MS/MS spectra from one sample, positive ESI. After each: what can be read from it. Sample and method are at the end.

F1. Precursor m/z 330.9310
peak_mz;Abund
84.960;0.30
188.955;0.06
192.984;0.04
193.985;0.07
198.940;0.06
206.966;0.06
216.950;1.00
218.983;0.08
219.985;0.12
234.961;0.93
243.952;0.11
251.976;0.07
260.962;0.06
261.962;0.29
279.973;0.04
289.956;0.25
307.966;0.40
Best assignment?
Likely inorganic or metal-containing ion. Estimated probability 0.80. Elutes at 32 s.

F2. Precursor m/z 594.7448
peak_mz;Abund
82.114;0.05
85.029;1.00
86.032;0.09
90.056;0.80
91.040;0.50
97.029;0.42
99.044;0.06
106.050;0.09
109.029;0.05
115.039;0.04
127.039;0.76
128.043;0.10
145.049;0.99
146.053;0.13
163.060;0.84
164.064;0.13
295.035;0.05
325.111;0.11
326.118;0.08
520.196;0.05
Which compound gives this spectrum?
Low-mass fragments fit 127.039 C6H7O3+, 106.050 C3H8NO3+, 99.044 C5H7O2+, 97.029 C5H5O2+, 91.040 C3H7O3+, 90.056 C3H8NO2+, 85.029 C4H5O2+. No formula scored well. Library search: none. Elutes at 36 s.

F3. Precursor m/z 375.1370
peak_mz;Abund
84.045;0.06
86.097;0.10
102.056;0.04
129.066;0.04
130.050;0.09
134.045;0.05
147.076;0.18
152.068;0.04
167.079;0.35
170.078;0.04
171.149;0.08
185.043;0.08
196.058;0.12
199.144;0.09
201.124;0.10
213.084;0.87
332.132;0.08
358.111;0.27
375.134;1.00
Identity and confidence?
Losses from the precursor: NH3 to 358.111, C6H10O5 to 213.084. Ranked ion formulas (unconfirmed): C13H24N2NaO9+, score 0.82. The first would be C13H24N2O9 as [M+Na]+. If C13H24N2NaO9+: peaks explained: 358.111 C13H21NNaO9+, 332.132 C12H23NNaO8+, 213.084 C7H14N2NaO4+, 201.124 C9H17N2O3+, 199.144 C10H19N2O2+, 196.058 C7H11NNaO4+, 185.043 C6H10NaO5+, 171.149 C9H19N2O+, 170.078 C6H13NNaO3+, 167.079 C6H12N2NaO2+, 152.068 C6H11NNaO2+, 147.076 C5H11N2O3+, 134.045 C4H8NO4+, 130.050 C5H8NO3+, 129.066 C5H9N2O2+, 102.056 C4H8NO2+, 86.097 C5H12N+, 84.045 C4H6NO+. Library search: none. Elutes at 54 s.

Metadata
Organism or sample type: Stachytarpheta cayennensis
Mass spectrometer: Q Exactive
Run details: material: plant; method: C18 reverse phase, positive mode, Q Exactive; latitude and longitude as deposited: 21.63 N, 158.05 W; extract: methanol-water (4:1)
Study: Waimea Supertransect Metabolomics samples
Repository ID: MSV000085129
